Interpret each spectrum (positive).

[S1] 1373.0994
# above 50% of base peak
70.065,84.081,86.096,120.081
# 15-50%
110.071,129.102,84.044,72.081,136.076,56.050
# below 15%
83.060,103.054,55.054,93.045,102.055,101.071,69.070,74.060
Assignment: Small ions: 136.076 C8H10NO+, 129.102 C6H13N2O+, 120.081 C8H10N+, 110.071 C5H8N3+, 103.054 C8H7+, 102.055 C4H8NO2+, 101.071 C4H9N2O+, 93.045 C5H5N2+, 86.096 C5H12N+, 84.081 C5H10N+, 84.044 C4H6NO+, 83.060 C4H7N2+, 72.081 C4H10N+, 70.065 C4H8N+, 56.050 C3H6N+, 55.054 C4H7+. Possible markers: 136.076 (tyrosine immonium), 120.081 (phenylalanine immonium), 110.071 (histidine immonium). Observed at 296 s.

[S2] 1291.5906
# above 50% of base peak
70.065 [C4H8N+],84.081 [C5H10N+],86.096 [C5H12N+],120.081 [C8H10N+]
# 15-50%
110.071 [C5H8N3+],129.102 [C6H13N2O+],84.044 [C4H6NO+],72.081 [C4H10N+],136.076 [C8H10NO+],56.050 [C3H6N+]
# below 15%
83.060 [C4H7N2+],91.054 [C7H7+],103.054 [C8H7+],93.045 [C5H5N2+],74.060 [C3H8NO+],101.071 [C4H9N2O+],55.055 [C4H7+],102.055 [C4H8NO2+]
Assignment: Ion C68H84N8NaO16+, likely [2M+Na]+ of C34H42N4O8; structure open. Another ion of the same compound would help confirm this. (p = 0.81). Observed at 298 s.

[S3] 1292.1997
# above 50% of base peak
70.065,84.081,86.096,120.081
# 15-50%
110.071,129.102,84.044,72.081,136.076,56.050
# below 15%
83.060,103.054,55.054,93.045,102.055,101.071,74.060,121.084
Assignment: Small ions: 136.076 C8H10NO+, 129.102 C6H13N2O+, 120.081 C8H10N+, 110.071 C5H8N3+, 103.054 C8H7+, 102.055 C4H8NO2+, 101.071 C4H9N2O+, 93.045 C5H5N2+, 86.096 C5H12N+, 84.081 C5H10N+, 84.044 C4H6NO+, 83.060 C4H7N2+, 74.060 C3H8NO+, 72.081 C4H10N+, 70.065 C4H8N+, 56.050 C3H6N+, 55.054 C4H7+. Possible markers: 136.076 (tyrosine immonium), 120.081 (phenylalanine immonium), 110.071 (histidine immonium). Observed at 295 s.

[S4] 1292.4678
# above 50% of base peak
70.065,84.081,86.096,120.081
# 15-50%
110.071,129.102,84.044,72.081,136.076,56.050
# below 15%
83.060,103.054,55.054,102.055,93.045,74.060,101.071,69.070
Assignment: Small ions: 136.076 C8H10NO+, 129.102 C6H13N2O+, 120.081 C8H10N+, 110.071 C5H8N3+, 103.054 C8H7+, 102.055 C4H8NO2+, 101.071 C4H9N2O+, 93.045 C5H5N2+, 86.096 C5H12N+, 84.081 C5H10N+, 84.044 C4H6NO+, 83.060 C4H7N2+, 74.060 C3H8NO+, 72.081 C4H10N+, 70.065 C4H8N+, 56.050 C3H6N+, 55.054 C4H7+. Possible markers: 136.076 (tyrosine immonium), 120.081 (phenylalanine immonium), 110.071 (histidine immonium). Observed at 297 s.

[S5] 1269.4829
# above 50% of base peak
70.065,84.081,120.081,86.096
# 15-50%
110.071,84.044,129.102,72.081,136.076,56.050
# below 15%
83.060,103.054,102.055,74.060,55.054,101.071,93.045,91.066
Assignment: Small ions: 136.076 C8H10NO+, 129.102 C6H13N2O+, 120.081 C8H10N+, 110.071 C5H8N3+, 103.054 C8H7+, 102.055 C4H8NO2+, 101.071 C4H9N2O+, 93.045 C5H5N2+, 86.096 C5H12N+, 84.081 C5H10N+, 84.044 C4H6NO+, 83.060 C4H7N2+, 74.060 C3H8NO+, 72.081 C4H10N+, 70.065 C4H8N+, 56.050 C3H6N+, 55.054 C4H7+. Possible markers: 136.076 (tyrosine immonium), 120.081 (phenylalanine immonium), 110.071 (histidine immonium). Observed at 296 s.

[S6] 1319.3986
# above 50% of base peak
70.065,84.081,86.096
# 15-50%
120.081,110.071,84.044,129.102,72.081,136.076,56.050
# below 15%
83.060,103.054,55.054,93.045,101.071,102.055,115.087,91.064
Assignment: Small ions: 136.076 C8H10NO+, 129.102 C6H13N2O+, 120.081 C8H10N+, 115.087 C5H11N2O+, 110.071 C5H8N3+, 103.054 C8H7+, 102.055 C4H8NO2+, 101.071 C4H9N2O+, 93.045 C5H5N2+, 86.096 C5H12N+, 84.081 C5H10N+, 84.044 C4H6NO+, 83.060 C4H7N2+, 72.081 C4H10N+, 70.065 C4H8N+, 56.050 C3H6N+, 55.054 C4H7+. Possible markers: 136.076 (tyrosine immonium), 120.081 (phenylalanine immonium), 110.071 (histidine immonium). Observed at 297 s.

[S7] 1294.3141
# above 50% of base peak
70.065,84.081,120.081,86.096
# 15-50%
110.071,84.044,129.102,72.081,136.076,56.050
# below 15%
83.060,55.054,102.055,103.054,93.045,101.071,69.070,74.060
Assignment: Small ions: 136.076 C8H10NO+, 129.102 C6H13N2O+, 120.081 C8H10N+, 110.071 C5H8N3+, 103.054 C8H7+, 102.055 C4H8NO2+, 101.071 C4H9N2O+, 93.045 C5H5N2+, 86.096 C5H12N+, 84.081 C5H10N+, 84.044 C4H6NO+, 83.060 C4H7N2+, 74.060 C3H8NO+, 72.081 C4H10N+, 70.065 C4H8N+, 69.070 C5H9+, 56.050 C3H6N+, 55.054 C4H7+. Possible markers: 136.076 (tyrosine immonium), 120.081 (phenylalanine immonium), 110.071 (histidine immonium). Observed at 297 s.

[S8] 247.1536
# above 50% of base peak
229.143 [C12H21O4+ (loss of H2O)],69.070 [C5H9+],143.070 [C7H11O3+]
# 15-50%
97.101 [C7H13+],161.081 [C7H13O4+ (loss of C5H10O)],125.096 [C8H13O+],189.112 [C9H17O4+ (loss of C3H6O)],55.054 [C4H7+],97.065 [C6H9O+],83.085 [C6H11+]
# below 15%
125.060 [C7H9O2+],79.054 [C6H7+],107.085 [C8H11+],73.065 [C4H9O+],115.076 [C6H11O2+],67.055 [C5H7+],81.070 [C6H9+],211.133 [C12H19O3+ (loss of 2 H2O)]
Assignment: [M+H]+ of C12H22O5; best candidate, uncertain: 9-(3-hydroxypropoxy)-9-oxononanoic acid, O=C(O)CCCCCCCC(=O)OCCCO. (p = 0.56). Observed at 297 s.
Structure candidates for C12H22O5 [M+H]+, most likely first: 9-(3-hydroxypropoxy)-9-oxononanoic acid, O=C(O)CCCCCCCC(=O)OCCCO (56%); 7-(5-hydroxypentoxy)-7-oxoheptanoic acid, O=C(O)CCCCCC(=O)OCCCCCO (8%); 9-(2-hydroxypropoxy)-9-oxononanoic acid, CC(O)COC(=O)CCCCCCCC(=O)O (4%); not listed (32%)

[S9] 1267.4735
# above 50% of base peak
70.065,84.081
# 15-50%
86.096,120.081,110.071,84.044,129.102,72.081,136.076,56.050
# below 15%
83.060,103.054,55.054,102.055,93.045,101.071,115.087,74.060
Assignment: Small ions: 136.076 C8H10NO+, 129.102 C6H13N2O+, 120.081 C8H10N+, 115.087 C5H11N2O+, 110.071 C5H8N3+, 103.054 C8H7+, 102.055 C4H8NO2+, 101.071 C4H9N2O+, 93.045 C5H5N2+, 86.096 C5H12N+, 84.081 C5H10N+, 84.044 C4H6NO+, 83.060 C4H7N2+, 72.081 C4H10N+, 70.065 C4H8N+, 56.050 C3H6N+, 55.054 C4H7+. Possible markers: 136.076 (tyrosine immonium), 120.081 (phenylalanine immonium), 110.071 (histidine immonium). Observed at 298 s.

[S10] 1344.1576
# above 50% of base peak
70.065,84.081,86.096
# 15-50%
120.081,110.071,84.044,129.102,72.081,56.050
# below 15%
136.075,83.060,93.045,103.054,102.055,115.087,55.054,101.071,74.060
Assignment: Small ions: 136.075 C8H10NO+, 129.102 C6H13N2O+, 120.081 C8H10N+, 115.087 C5H11N2O+, 110.071 C5H8N3+, 103.054 C8H7+, 102.055 C4H8NO2+, 101.071 C4H9N2O+, 93.045 C5H5N2+, 86.096 C5H12N+, 84.081 C5H10N+, 84.044 C4H6NO+, 83.060 C4H7N2+, 74.060 C3H8NO+, 72.081 C4H10N+, 70.065 C4H8N+, 56.050 C3H6N+, 55.054 C4H7+. Possible markers: 120.081 (phenylalanine immonium), 110.071 (histidine immonium), 86.096 (leucine or isoleucine immonium). Observed at 296 s.

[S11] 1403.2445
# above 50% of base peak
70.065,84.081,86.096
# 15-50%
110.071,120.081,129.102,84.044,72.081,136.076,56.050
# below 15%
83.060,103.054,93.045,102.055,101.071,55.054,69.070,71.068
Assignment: Small ions: 136.076 C8H10NO+, 129.102 C6H13N2O+, 120.081 C8H10N+, 110.071 C5H8N3+, 103.054 C8H7+, 102.055 C4H8NO2+, 101.071 C4H9N2O+, 93.045 C5H5N2+, 86.096 C5H12N+, 84.081 C5H10N+, 84.044 C4H6NO+, 83.060 C4H7N2+, 72.081 C4H10N+, 70.065 C4H8N+, 56.050 C3H6N+, 55.054 C4H7+. Possible markers: 136.076 (tyrosine immonium), 120.081 (phenylalanine immonium), 110.071 (histidine immonium). Observed at 298 s.

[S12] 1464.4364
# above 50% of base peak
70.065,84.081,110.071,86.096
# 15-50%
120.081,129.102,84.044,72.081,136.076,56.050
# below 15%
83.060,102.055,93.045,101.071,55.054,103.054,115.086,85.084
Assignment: Small ions: 136.076 C8H10NO+, 129.102 C6H13N2O+, 120.081 C8H10N+, 115.086 C5H11N2O+, 110.071 C5H8N3+, 103.054 C8H7+, 102.055 C4H8NO2+, 101.071 C4H9N2O+, 93.045 C5H5N2+, 86.096 C5H12N+, 84.081 C5H10N+, 84.044 C4H6NO+, 83.060 C4H7N2+, 72.081 C4H10N+, 70.065 C4H8N+, 56.050 C3H6N+, 55.054 C4H7+. Possible markers: 136.076 (tyrosine immonium), 120.081 (phenylalanine immonium), 110.071 (histidine immonium). Observed at 297 s.

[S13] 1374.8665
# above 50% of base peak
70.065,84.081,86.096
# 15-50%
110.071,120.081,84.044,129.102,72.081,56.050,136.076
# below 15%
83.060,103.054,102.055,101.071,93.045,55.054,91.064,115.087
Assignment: Small ions: 136.076 C8H10NO+, 129.102 C6H13N2O+, 120.081 C8H10N+, 110.071 C5H8N3+, 103.054 C8H7+, 102.055 C4H8NO2+, 101.071 C4H9N2O+, 93.045 C5H5N2+, 86.096 C5H12N+, 84.081 C5H10N+, 84.044 C4H6NO+, 83.060 C4H7N2+, 72.081 C4H10N+, 70.065 C4H8N+, 56.050 C3H6N+, 55.054 C4H7+. Possible markers: 136.076 (tyrosine immonium), 120.081 (phenylalanine immonium), 110.071 (histidine immonium). Observed at 296 s.

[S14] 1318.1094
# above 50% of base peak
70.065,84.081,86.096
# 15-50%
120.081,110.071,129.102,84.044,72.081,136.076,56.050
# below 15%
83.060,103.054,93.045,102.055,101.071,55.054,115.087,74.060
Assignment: Small ions: 136.076 C8H10NO+, 129.102 C6H13N2O+, 120.081 C8H10N+, 115.087 C5H11N2O+, 110.071 C5H8N3+, 103.054 C8H7+, 102.055 C4H8NO2+, 101.071 C4H9N2O+, 93.045 C5H5N2+, 86.096 C5H12N+, 84.081 C5H10N+, 84.044 C4H6NO+, 83.060 C4H7N2+, 72.081 C4H10N+, 70.065 C4H8N+, 56.050 C3H6N+, 55.054 C4H7+. Possible markers: 136.076 (tyrosine immonium), 120.081 (phenylalanine immonium), 110.071 (histidine immonium). Observed at 298 s.

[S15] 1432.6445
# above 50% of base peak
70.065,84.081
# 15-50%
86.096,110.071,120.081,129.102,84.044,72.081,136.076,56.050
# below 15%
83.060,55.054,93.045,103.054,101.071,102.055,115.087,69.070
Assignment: Small ions: 136.076 C8H10NO+, 129.102 C6H13N2O+, 120.081 C8H10N+, 115.087 C5H11N2O+, 110.071 C5H8N3+, 103.054 C8H7+, 102.055 C4H8NO2+, 101.071 C4H9N2O+, 93.045 C5H5N2+, 86.096 C5H12N+, 84.081 C5H10N+, 84.044 C4H6NO+, 83.060 C4H7N2+, 72.081 C4H10N+, 70.065 C4H8N+, 56.050 C3H6N+, 55.054 C4H7+. Possible markers: 136.076 (tyrosine immonium), 120.081 (phenylalanine immonium), 110.071 (histidine immonium). Observed at 296 s.

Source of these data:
Sample origin: Mus musculus
Instrument: Q Exactive
Study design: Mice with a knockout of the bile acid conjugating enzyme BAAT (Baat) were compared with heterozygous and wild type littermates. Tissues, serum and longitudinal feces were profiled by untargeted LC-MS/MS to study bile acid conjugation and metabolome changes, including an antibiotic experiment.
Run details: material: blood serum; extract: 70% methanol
Title: BAAT knockout mouse metabolome
Tags: Mouse, bile acid, BAAT
